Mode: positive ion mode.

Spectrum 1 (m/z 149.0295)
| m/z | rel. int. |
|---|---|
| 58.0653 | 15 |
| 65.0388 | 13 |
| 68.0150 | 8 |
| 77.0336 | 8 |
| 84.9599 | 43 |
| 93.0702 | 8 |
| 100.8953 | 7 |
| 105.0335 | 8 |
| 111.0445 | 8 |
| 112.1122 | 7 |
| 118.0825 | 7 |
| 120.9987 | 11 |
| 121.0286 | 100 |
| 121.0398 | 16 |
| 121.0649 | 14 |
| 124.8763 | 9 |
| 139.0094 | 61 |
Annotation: Neutral losses: C2H4 to 120.9987. Retention 1.6 min.

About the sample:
Instrument: Q Exactive HF
Material: river surface water
Setting: river, Luxembourg monitoring
Extract: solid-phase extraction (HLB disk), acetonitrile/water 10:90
Method: LC-HRMS Q Exactive HF, positive mode
Dataset: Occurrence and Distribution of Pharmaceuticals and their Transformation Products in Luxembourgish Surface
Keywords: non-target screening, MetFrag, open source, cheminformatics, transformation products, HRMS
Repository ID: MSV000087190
